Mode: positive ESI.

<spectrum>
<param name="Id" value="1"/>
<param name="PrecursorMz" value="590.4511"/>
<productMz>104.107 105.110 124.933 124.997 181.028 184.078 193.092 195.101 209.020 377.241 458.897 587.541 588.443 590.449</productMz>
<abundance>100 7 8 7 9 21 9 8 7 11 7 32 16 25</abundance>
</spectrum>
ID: Tentatively the lipid LPC O-24:2 (C32H64NO6P, [M+H]+). Retention 8.6 min.
Assigned peaks: 209.020 C6H10O6P+ | 195.101 C11H15O3+ | 104.107 C5H14NO+

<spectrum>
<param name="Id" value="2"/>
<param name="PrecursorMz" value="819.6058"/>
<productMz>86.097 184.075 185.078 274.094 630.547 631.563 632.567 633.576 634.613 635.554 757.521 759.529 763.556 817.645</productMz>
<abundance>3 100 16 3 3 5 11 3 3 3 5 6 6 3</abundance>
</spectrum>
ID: Ion formula probably C48H85NO7P+. What was isolated is the M+1 isotope of that ion. Retention 8.7 min.

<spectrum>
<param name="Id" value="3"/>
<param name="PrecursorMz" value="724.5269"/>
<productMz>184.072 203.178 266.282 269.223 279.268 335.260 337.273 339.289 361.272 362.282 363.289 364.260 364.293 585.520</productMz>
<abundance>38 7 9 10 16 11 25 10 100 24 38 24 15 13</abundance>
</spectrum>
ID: C41H75NO7P+; most likely C41H74NO7P as [M+H]+. No structure assigned. Likely class: Glycerophospholipids. Retention 9.0 min.
Assigned peaks: 364.260 C18H39NO4P+ | 363.289 C23H39O3+ | 361.272 C23H37O3+ | 339.289 C21H39O3+ | 337.273 C21H37O3+ | 335.260 C21H35O3+ | 279.268 C19H35O+

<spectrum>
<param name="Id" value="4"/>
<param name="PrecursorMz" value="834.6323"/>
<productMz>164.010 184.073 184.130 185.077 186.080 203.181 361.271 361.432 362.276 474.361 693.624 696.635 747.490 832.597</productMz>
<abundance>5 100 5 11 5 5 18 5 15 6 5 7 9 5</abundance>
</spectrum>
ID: Ion formula probably C49H89NO7P+. Retention 8.8 min.
Assigned peaks: 696.635 C46H82NO3+ | 693.624 C47H81O3+ | 474.361 C29H48NO4+ | 203.181 C15H23+ | 164.010 C4H7NO4P+

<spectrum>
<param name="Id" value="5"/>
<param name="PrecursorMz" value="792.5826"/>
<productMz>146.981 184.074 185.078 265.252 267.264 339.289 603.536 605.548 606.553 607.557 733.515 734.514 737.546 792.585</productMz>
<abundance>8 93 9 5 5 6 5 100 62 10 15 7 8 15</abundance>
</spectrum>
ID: Losses from the precursor: C3H9N to 733.515. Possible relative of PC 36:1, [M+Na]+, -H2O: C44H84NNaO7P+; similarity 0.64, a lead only. Retention 9.0 min.

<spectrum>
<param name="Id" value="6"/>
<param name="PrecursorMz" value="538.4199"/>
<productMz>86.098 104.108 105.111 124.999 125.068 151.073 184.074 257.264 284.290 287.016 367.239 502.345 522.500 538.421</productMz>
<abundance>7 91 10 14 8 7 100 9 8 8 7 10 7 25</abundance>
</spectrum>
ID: Tentatively the lipid LPC O-20:0 (C28H60NO6P, [M+H]+). A better scan would help confirm this. Retention 8.4 min.
Assigned peaks: 538.421 C28H61NO6P+ (precursor) | 124.999 C2H6O4P+ | 104.108 C5H14NO+ | 86.098 C5H12N+

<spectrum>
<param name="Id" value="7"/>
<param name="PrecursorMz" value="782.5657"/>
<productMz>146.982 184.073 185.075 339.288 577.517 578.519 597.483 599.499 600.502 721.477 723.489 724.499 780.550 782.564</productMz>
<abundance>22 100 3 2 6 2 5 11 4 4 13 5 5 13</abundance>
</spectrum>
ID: Ion formula probably C42H82NNaO8P+. Likely class: Glycerophospholipids. Retention 9.0 min.
Assigned peaks: 782.564 C42H82NNaO8P+ (precursor) | 724.499 C38H72NNaO8P+ | 723.489 C39H73NaO8P+ | 146.982 C2H5NaO4P+

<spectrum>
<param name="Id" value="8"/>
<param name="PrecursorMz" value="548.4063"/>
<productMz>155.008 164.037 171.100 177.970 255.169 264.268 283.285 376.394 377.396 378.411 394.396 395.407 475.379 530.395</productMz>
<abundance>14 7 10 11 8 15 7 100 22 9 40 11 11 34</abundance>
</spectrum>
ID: Probably LPE O-24:2, C29H58NO6P, as [M+H]+. A better scan would help confirm this. Retention 9.2 min.
Assigned peaks: 530.395 C29H57NO5P+ | 378.411 C26H52N+ | 376.394 C26H50N+ | 264.268 C18H34N+

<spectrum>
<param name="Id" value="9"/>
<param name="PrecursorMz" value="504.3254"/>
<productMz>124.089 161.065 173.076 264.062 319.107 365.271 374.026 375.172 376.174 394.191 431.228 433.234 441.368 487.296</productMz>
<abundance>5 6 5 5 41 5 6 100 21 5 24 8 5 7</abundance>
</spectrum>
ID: Ion formula probably C29H47NO4P+. Retention 8.4 min.
Candidates for C29H43O4P [M+NH4]+, with the chance of each: 49% CC(C)(C)c1cc2c(c(C(C)(C)C)c1)OP(=O)(O)Oc1c(cc(C(C)(C)C)cc1C(C)(C)C)C2 | 51% not listed
Assigned peaks: 487.296 C29H44O4P+ | 375.172 C21H28O4P+ | 319.107 C17H20O4P+

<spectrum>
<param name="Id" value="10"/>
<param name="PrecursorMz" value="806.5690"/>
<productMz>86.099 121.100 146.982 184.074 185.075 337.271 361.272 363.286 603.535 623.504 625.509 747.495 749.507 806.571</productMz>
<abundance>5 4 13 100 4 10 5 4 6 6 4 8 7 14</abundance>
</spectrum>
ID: C46H81NO8P+; most likely C46H80NO8P as [M+H]+. No structure assigned. Likely class: Glycerophospholipids. Retention 8.8 min.
Assigned peaks: 806.571 C46H81NO8P+ (precursor) | 749.507 C43H74O8P+ | 747.495 C43H72O8P+ | 361.272 C23H37O3+

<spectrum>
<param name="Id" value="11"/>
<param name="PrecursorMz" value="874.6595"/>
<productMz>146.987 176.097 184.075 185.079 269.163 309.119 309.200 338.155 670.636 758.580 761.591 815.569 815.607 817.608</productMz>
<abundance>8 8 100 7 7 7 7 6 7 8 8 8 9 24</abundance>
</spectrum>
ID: Probably PC O-44:7, C52H92NO7P, as [M+H]+. A better scan would help confirm this. Retention 9.3 min.
Assigned peaks: 817.608 C49H86O7P+ | 815.607 C49H84O7P+ | 761.591 C46H82O6P+

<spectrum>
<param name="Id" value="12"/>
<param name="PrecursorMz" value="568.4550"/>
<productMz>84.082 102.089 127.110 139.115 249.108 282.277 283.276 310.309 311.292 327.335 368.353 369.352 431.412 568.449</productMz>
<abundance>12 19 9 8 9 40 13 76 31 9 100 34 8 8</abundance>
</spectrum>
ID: C33H62NO6+; most likely C33H61NO6 as [M+H]+. No structure assigned. A better scan would help confirm this. Retention 8.9 min.
Candidates for C33H61NO6 [M+H]+, with the chance of each: 15% CCCCCCCCCCCCCCCCCC(=O)OCCN1C(C)(C)CC(OC(=O)CCC(=O)O)CC1(C)C (in silico) | 85% not listed
Assigned peaks: 431.412 C26H55O4+ | 368.353 C23H46NO2+ | 310.309 C20H40NO+ | 282.277 C18H36NO+ | 84.082 C5H10N+

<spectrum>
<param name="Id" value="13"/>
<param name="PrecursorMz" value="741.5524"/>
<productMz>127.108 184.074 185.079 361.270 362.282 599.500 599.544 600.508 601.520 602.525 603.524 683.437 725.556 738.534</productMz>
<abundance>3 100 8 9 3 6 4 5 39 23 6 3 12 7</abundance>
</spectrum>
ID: Tentatively the lipid PE O-36:5 (C41H74NO7P, [M+NH4]+). This ion alone may not settle the call. Retention 9.2 min.

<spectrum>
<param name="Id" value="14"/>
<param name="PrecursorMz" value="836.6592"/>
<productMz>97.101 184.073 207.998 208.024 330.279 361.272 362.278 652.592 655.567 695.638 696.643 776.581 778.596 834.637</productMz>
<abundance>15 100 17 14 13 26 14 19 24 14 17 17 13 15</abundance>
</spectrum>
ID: Ion formula probably C49H91NO7P+. A better scan would help confirm this. Retention 8.7 min.
Assigned peaks: 696.643 C43H87NO3P+ | 695.638 C47H83O3+ | 361.272 C23H37O3+ | 330.279 C22H36NO+ | 97.101 C7H13+

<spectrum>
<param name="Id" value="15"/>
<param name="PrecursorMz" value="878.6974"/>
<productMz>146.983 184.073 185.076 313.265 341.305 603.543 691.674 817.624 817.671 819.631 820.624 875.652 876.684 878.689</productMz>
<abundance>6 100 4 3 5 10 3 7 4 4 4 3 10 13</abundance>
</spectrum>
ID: Probably PC O-44:5, C52H96NO7P, as [M+H]+. Retention 8.6 min.
Assigned peaks: 819.631 C49H88O7P+ | 603.543 C39H71O4+ | 341.305 C21H41O3+ | 146.983 C4H4O4P+

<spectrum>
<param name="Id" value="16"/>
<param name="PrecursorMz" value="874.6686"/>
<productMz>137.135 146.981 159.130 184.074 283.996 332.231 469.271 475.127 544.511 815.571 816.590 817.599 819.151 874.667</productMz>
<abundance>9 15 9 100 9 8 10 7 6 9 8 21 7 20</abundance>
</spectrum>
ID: Ion formula probably C52H93NO7P+. A better scan would help confirm this. Retention 9.2 min.
Assigned peaks: 874.667 C52H93NO7P+ (precursor) | 816.590 C48H83NO7P+ | 544.511 C36H66NO2+ | 283.996 C10H7NO7P+

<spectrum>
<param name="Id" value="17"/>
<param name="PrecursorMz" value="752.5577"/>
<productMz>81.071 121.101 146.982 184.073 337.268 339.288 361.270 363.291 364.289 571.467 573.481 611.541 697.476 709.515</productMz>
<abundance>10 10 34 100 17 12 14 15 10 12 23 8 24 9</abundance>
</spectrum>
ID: Ion formula probably C43H79NO7P+. Likely class: Glycerophospholipids. Retention 8.7 min.
Assigned peaks: 709.515 C41H74O7P+ | 611.541 C41H71O3+ | 364.289 C22H38NO3+ | 363.291 C23H39O3+ | 339.288 C21H39O3+ | 121.101 C9H13+ | 81.071 C6H9+

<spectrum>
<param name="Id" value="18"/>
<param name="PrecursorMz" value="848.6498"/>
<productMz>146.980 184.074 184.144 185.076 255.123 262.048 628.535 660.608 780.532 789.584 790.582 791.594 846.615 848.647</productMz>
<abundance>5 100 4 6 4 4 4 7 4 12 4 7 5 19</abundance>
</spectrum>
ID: Tentatively the lipid PC O-42:6 (C50H90NO7P, [M+H]+). A better scan would help confirm this. Retention 9.2 min.
Assigned peaks: 848.647 C50H91NO7P+ (precursor) | 791.594 C47H84O7P+ | 789.584 C47H82O7P+

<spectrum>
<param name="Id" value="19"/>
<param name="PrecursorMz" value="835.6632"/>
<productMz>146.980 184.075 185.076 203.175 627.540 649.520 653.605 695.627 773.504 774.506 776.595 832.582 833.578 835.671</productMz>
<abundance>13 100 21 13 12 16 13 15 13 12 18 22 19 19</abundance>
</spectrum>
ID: Ion formula probably C47H93N2NaO6P+. Likely class: Sphingolipids. A better scan would help confirm this. Retention 9.2 min.
Assigned peaks: 835.671 C47H93N2NaO6P+ (precursor) | 776.595 C44H84NNaO6P+ | 203.175 C10H23N2O2+

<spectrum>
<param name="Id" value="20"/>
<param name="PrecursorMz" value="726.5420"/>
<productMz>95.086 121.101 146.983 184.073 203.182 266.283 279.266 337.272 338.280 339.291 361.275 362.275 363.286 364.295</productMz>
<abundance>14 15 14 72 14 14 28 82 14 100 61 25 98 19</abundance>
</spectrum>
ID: Ion formula probably C41H77NO7P+. Likely class: Glycerophospholipids. Retention 8.8 min.
Assigned peaks: 361.275 C23H37O3+ | 339.291 C21H39O3+ | 338.280 C17H41NO3P+ | 337.272 C21H37O3+ | 266.283 C18H36N+ | 203.182 C15H23+ | 121.101 C9H13+ | 95.086 C7H11+

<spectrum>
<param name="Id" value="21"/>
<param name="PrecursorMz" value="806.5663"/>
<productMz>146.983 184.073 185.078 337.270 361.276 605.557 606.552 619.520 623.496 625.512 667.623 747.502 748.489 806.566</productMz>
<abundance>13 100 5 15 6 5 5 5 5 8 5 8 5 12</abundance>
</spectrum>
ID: C46H81NO8P+; most likely C46H80NO8P as [M+H]+. No structure assigned. Likely class: Glycerophospholipids. Retention 8.7 min.
Assigned peaks: 806.566 C46H81NO8P+ (precursor) | 748.489 C42H71NO8P+ | 747.502 C43H72O8P+ | 605.557 C39H73O4+ | 361.276 C23H37O3+

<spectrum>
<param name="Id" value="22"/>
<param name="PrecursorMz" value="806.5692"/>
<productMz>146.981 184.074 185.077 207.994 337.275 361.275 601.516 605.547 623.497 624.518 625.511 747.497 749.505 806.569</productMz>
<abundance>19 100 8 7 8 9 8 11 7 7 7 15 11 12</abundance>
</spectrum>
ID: C46H81NO8P+; most likely C46H80NO8P as [M+H]+. No structure assigned. Likely class: Glycerophospholipids. Retention 8.2 min.
Assigned peaks: 806.569 C46H81NO8P+ (precursor) | 747.497 C43H72O8P+ | 361.275 C23H37O3+ | 337.275 C21H37O3+

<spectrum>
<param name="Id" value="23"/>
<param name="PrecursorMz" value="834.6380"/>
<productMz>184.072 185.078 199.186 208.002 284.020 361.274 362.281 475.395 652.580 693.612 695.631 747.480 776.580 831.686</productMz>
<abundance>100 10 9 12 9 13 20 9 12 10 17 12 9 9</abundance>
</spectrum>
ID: Ion formula probably C49H89NO7P+. Likely class: Glycerophospholipids. A better scan would help confirm this. Retention 7.9 min.
Assigned peaks: 475.395 C27H56O4P+ | 362.281 C19H41NO3P+ | 361.274 C23H37O3+

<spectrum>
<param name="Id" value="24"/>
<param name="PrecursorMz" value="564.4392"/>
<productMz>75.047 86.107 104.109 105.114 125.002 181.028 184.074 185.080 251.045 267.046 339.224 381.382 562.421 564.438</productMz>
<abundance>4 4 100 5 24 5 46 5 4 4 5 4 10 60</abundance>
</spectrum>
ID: Tentatively the lipid LPC O-22:1 (C30H62NO6P, [M+H]+). Retention 8.4 min.
Assigned peaks: 564.438 C30H63NO6P+ (precursor) | 125.002 C2H6O4P+ | 104.109 C5H14NO+

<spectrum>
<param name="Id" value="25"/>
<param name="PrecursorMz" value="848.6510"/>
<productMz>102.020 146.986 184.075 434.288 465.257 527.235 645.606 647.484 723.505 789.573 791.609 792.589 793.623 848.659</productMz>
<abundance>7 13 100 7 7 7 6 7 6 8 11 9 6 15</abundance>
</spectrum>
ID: Tentatively the lipid PC O-42:6 (C50H90NO7P, [M+H]+). Retention 8.7 min.
Assigned peaks: 848.659 C50H91NO7P+ (precursor) | 792.589 C46H83NO7P+ | 146.986 C4H4O4P+ | 102.020 C3H4NO3+

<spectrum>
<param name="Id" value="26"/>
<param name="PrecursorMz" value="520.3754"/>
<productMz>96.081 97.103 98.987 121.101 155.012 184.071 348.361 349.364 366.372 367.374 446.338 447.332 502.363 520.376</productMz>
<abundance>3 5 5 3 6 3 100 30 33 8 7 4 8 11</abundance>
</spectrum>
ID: Probably LPE O-22:2, C27H54NO6P, as [M+H]+. Retention 8.4 min.
Assigned peaks: 520.376 C27H55NO6P+ (precursor) | 502.363 C27H53NO5P+ | 446.338 C24H49NO4P+ | 366.372 C24H48NO+ | 348.361 C24H46N+ | 97.103 C7H13+

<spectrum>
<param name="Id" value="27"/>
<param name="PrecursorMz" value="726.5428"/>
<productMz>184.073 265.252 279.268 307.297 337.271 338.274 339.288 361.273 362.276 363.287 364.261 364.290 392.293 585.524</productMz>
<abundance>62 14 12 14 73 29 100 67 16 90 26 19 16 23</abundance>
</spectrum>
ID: Ion formula probably C41H77NO7P+. Likely class: Glycerophospholipids. Retention 8.9 min.
Assigned peaks: 585.524 C39H69O3+ | 363.287 C23H39O3+ | 361.273 C23H37O3+ | 339.288 C21H39O3+ | 337.271 C21H37O3+ | 307.297 C21H39O+ | 279.268 C19H35O+ | 265.252 C18H33O+

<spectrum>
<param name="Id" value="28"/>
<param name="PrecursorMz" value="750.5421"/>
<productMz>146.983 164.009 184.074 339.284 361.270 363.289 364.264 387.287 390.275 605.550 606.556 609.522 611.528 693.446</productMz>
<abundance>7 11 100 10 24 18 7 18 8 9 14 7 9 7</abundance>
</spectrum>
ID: Ion formula probably C43H77NO7P+. Likely class: Glycerophospholipids. Retention 9.0 min.
Assigned peaks: 390.275 C20H41NO4P+ | 387.287 C25H39O3+ | 363.289 C23H39O3+ | 146.983 C4H4O4P+

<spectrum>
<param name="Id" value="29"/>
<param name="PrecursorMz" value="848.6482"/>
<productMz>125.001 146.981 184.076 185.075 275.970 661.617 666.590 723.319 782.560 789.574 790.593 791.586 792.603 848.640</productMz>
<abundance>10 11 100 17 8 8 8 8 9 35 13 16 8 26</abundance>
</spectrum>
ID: Tentatively the lipid PC O-42:6 (C50H90NO7P, [M+H]+). A better scan would help confirm this. Retention 8.9 min.
Assigned peaks: 789.574 C47H82O7P+ | 661.617 C43H81O4+ | 125.001 C2H6O4P+

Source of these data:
Species: Homo sapiens
Instrument: maXis
Sample metadata: clinical group: cystic fibrosis; method: Bruker maXis Impact II, C18 reversed-phase LC-MS/MS; material: sputum; extract: ethyl acetate and methanol
Data set: Longitudinal CF Sputum Samples
Keywords: Cystic Fibrosis
Repository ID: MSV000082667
